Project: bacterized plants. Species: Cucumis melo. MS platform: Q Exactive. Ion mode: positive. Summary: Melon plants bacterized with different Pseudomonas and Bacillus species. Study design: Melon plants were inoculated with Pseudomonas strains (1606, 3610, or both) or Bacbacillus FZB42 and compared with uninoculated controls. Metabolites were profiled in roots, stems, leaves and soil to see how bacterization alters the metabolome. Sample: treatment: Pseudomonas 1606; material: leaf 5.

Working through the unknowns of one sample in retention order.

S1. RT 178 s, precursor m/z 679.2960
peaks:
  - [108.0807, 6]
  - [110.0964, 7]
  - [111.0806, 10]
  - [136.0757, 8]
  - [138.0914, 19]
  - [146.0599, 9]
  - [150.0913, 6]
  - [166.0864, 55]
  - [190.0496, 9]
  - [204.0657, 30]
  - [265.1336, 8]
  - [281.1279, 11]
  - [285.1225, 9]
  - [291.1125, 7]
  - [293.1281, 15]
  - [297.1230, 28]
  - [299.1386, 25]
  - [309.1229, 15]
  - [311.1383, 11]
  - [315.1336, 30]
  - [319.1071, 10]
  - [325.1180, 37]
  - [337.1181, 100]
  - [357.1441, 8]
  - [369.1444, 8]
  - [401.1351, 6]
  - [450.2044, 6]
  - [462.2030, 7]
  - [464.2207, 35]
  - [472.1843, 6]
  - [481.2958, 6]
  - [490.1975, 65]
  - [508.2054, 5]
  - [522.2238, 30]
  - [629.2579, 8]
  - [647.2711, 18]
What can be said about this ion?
[M+H]+ of C35H42N4O10; best candidate, uncertain: Hv-NCC-1, COC(=O)C1C(=O)c2c([nH]c(Cc3[nH]c(C=O)c(C)c3CCO)c2C)C1c1[nH]c(CC2NC(=O)C(C(O)CO)=C2C)c(C)c1CCC(=O)O. Estimated probability 0.58.
Structure candidates for C35H42N4O10 [M+H]+, most likely first: 0.58 Hv-NCC-1, COC(=O)C1C(=O)c2c([nH]c(Cc3[nH]c(C=O)c(C)c3CCO)c2C)C1c1[nH]c(CC2NC(=O)C(C(O)CO)=C2C)c(C)c1CCC(=O)O; 0.42 not listed

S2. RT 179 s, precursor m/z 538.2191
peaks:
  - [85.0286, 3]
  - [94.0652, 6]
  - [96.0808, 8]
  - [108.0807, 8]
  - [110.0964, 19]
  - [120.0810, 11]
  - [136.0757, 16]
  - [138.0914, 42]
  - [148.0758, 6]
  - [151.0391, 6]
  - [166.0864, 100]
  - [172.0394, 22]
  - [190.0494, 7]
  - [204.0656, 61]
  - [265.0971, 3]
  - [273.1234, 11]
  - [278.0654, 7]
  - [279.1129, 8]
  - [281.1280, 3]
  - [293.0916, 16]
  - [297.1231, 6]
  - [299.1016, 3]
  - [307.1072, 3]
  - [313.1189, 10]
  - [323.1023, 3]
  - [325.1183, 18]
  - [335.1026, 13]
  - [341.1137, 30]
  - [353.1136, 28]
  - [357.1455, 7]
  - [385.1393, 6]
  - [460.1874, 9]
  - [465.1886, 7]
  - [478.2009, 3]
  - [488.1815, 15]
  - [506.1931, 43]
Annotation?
C28H32N3O8+; most likely C28H31N3O8 as [M+H]+. No structure assigned. Estimated probability 0.82.

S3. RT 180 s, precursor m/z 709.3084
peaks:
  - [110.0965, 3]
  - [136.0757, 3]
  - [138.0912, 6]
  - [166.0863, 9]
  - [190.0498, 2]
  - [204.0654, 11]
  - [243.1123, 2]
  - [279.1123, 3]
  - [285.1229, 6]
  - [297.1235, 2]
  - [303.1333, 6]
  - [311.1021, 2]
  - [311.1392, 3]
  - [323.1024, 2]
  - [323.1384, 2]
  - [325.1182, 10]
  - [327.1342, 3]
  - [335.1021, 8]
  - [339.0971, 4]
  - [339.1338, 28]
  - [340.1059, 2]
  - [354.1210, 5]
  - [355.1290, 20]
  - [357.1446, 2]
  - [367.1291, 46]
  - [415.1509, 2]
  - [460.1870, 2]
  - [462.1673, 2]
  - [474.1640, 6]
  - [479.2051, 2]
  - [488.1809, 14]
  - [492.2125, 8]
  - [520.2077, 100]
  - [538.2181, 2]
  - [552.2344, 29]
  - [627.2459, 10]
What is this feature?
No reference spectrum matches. Tentative formulas, best first: C36H45N4O11+, score 0.11. Small ions: 138.0912 C8H12NO+.

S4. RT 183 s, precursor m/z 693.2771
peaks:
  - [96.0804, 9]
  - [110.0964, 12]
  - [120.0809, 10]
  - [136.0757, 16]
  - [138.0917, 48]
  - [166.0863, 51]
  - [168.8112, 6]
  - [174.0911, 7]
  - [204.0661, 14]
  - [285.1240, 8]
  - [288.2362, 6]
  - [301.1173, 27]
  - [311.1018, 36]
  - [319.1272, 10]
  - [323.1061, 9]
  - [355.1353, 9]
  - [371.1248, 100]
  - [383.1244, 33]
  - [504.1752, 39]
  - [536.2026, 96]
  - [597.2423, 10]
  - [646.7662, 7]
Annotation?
Best ion formula, uncertain: C35H41N4O11+. Estimated probability 0.51.

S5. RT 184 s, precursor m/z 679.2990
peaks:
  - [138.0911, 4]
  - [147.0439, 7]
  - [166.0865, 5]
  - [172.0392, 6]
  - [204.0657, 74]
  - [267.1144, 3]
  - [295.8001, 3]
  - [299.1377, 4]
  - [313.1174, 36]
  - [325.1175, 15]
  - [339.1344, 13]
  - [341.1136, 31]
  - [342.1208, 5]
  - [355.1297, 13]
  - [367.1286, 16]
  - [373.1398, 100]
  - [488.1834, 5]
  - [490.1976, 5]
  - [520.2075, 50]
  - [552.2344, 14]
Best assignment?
[M+H]+ of C35H42N4O10; best candidate, uncertain: Hv-NCC-1, COC(=O)C1C(=O)c2c([nH]c(Cc3[nH]c(C=O)c(C)c3CCO)c2C)C1c1[nH]c(CC2NC(=O)C(C(O)CO)=C2C)c(C)c1CCC(=O)O. This scan alone may not settle the call. Estimated probability 0.51.
Structure candidates for C35H42N4O10 [M+H]+, most likely first: 0.51 Hv-NCC-1, COC(=O)C1C(=O)c2c([nH]c(Cc3[nH]c(C=O)c(C)c3CCO)c2C)C1c1[nH]c(CC2NC(=O)C(C(O)CO)=C2C)c(C)c1CCC(=O)O; 0.49 not listed

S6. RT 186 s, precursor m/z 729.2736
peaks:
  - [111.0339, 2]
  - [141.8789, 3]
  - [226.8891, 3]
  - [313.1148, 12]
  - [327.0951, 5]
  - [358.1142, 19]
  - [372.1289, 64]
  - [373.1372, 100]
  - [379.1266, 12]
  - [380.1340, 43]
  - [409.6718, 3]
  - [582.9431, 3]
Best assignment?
Best ion formula, uncertain: C36H42N4NaO11+. Another ion of the same compound would help confirm this. Estimated probability 0.76.

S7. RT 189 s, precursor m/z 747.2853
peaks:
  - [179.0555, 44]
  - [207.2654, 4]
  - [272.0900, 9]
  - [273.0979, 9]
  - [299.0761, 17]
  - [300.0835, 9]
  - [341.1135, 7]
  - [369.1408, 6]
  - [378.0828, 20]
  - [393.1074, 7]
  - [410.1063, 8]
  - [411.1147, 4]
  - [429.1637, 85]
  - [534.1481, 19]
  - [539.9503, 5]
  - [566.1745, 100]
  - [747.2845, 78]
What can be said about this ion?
Best ion formula, uncertain: C37H47O16+. Another ion of the same compound would help confirm this.

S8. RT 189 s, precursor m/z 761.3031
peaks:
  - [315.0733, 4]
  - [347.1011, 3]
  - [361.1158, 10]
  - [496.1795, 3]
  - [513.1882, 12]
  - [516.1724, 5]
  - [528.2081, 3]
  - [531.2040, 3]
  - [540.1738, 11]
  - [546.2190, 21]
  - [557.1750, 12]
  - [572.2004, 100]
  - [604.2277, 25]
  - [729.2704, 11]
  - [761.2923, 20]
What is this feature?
Best ion formula, uncertain: C36H50NaO16+. This scan alone may not settle the call. Much of the strong signal is not assigned to this ion.
